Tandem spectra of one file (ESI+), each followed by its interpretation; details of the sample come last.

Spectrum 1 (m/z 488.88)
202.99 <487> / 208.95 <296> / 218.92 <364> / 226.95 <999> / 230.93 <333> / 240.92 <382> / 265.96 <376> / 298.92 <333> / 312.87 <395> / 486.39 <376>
Likely inorganic or metal-containing ion. RT 682 s.

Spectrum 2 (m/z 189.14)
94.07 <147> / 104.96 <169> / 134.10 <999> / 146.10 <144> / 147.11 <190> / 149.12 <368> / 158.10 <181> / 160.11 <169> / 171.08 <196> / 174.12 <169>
Best ion formula, uncertain: C12H17N2+. This scan alone may not settle the call. RT 745 s.

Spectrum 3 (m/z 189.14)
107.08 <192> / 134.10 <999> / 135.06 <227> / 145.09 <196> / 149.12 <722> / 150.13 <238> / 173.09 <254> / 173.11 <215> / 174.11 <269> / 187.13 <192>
Ion formula C12H17N2+; adduct and structure open. This scan alone may not settle the call. RT 713 s.

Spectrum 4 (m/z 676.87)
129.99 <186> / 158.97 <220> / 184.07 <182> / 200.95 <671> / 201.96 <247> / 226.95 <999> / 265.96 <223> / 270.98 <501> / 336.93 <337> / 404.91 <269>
Likely inorganic or metal-containing ion. RT 679 s.

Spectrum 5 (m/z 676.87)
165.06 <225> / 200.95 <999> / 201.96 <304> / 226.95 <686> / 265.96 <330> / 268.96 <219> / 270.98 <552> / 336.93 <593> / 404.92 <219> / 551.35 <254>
Likely inorganic or metal-containing ion. RT 705 s.

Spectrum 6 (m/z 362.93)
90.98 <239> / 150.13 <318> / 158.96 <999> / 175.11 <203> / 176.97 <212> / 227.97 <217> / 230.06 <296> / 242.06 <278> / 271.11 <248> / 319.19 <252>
Likely inorganic or metal-containing ion. This scan alone may not settle the call. RT 689 s.

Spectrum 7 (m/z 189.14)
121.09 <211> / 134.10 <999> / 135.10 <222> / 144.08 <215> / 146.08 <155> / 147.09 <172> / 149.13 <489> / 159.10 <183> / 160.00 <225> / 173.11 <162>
Ion formula C12H17N2+; adduct and structure open. This scan alone may not settle the call. RT 680 s.

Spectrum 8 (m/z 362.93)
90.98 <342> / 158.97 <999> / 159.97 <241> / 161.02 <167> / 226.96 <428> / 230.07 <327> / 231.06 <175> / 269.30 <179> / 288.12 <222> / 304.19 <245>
Likely inorganic or metal-containing ion. This scan alone may not settle the call. RT 725 s.

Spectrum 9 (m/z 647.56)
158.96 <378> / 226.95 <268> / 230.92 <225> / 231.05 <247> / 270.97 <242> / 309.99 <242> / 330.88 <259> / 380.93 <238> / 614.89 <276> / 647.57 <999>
Likely inorganic or metal-containing ion. RT 664 s.

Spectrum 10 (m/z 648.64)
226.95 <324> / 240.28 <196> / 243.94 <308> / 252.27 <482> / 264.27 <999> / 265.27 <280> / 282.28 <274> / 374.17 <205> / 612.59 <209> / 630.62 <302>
Ion formula C42H82NO3+; adduct and structure open. This scan alone may not settle the call. RT 752 s.

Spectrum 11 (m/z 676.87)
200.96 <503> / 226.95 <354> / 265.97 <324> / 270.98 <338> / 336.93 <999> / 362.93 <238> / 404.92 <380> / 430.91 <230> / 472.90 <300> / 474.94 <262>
Likely inorganic or metal-containing ion. RT 738 s.

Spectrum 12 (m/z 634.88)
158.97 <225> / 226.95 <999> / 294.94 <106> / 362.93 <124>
Likely inorganic or metal-containing ion. RT 739 s.

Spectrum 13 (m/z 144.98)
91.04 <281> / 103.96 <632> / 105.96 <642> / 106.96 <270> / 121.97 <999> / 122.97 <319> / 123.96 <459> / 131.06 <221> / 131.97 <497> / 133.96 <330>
Likely inorganic or metal-containing ion. RT 717 s.

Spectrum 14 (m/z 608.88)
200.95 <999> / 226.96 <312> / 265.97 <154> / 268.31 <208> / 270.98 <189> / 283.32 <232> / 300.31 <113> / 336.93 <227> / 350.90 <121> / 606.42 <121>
Likely inorganic or metal-containing ion. RT 702 s.

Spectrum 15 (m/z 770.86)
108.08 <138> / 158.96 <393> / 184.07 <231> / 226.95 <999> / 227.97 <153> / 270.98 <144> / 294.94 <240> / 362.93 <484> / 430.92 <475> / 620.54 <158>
Probably not a sample metabolite as such: salt cluster ion, C11H7O18F6Na10+. This scan alone may not settle the call. RT 670 s.

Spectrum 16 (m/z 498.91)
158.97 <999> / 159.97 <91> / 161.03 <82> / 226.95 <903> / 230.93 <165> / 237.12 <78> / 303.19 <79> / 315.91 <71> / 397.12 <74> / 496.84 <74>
Likely inorganic or metal-containing ion. This scan alone may not settle the call. RT 731 s.

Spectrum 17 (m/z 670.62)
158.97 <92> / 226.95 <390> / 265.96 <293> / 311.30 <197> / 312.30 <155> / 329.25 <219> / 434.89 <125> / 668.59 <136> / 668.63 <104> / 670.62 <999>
Ion formula C42H81NNaO3+; adduct and structure open. This ion alone may not settle the call. RT 745 s.

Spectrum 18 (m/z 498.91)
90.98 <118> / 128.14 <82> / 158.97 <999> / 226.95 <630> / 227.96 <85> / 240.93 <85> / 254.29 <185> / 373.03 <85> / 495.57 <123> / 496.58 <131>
Likely inorganic or metal-containing ion. RT 658 s.

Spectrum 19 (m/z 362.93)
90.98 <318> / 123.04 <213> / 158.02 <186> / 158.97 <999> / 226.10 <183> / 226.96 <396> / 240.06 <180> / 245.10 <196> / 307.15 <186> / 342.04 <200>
Likely inorganic or metal-containing ion. This scan alone may not settle the call. RT 656 s.

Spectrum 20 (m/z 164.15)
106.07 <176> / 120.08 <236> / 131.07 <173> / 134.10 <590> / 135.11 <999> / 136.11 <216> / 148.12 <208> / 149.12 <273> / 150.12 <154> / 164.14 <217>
C11H18N+; most likely C11H17N as [M+H]+. No structure assigned. This scan alone may not settle the call. RT 749 s.

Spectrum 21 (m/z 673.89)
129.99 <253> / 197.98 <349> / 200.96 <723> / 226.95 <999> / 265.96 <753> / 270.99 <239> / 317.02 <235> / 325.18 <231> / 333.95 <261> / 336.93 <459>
Likely inorganic or metal-containing ion. RT 737 s.

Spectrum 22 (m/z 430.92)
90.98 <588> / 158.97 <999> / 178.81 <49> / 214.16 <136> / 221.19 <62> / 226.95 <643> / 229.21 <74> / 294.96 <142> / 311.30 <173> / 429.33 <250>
Probably not a sample metabolite as such: salt cluster ion, C6H6O12Na7+. RT 677 s.

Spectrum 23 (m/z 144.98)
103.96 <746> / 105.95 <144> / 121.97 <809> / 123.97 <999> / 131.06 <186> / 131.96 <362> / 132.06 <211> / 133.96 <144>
Likely inorganic or metal-containing ion. This scan alone may not settle the call. RT 686 s.

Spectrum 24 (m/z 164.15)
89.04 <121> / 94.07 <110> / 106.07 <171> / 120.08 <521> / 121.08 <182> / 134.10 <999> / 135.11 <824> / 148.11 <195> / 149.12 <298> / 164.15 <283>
C11H18N+; most likely C11H17N as [M+H]+. No structure assigned. RT 684 s.

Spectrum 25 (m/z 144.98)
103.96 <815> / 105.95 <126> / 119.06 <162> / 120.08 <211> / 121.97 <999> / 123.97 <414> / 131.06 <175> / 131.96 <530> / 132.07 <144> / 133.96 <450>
Likely inorganic or metal-containing ion. This scan alone may not settle the call. RT 752 s.

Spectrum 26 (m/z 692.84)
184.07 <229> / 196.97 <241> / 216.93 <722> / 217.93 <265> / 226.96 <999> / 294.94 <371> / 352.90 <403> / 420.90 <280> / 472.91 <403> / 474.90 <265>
Likely inorganic or metal-containing ion. RT 743 s.

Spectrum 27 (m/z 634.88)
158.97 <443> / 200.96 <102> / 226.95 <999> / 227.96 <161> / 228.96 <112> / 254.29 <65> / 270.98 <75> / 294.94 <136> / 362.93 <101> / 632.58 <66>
Likely inorganic or metal-containing ion. RT 674 s.

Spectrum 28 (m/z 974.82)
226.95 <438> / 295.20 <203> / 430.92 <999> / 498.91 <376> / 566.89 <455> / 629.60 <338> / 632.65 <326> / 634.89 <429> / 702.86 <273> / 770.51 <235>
Best ion formula, uncertain: C63H108NO6+. RT 683 s.

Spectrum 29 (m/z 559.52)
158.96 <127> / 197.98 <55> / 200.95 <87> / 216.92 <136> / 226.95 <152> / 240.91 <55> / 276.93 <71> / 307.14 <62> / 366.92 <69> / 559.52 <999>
Likely inorganic or metal-containing ion. RT 718 s.

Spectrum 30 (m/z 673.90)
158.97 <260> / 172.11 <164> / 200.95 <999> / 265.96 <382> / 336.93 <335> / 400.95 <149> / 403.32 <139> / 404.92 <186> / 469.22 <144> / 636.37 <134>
Likely inorganic or metal-containing ion. RT 692 s.

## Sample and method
Organism: Homo sapiens
Instrument: maXis
Sample metadata: clinical group: cystic fibrosis; method: Bruker maXis qTOF, positive mode, LC-MS/MS; material: sputum; extract: ethyl acetate then methanol
Study: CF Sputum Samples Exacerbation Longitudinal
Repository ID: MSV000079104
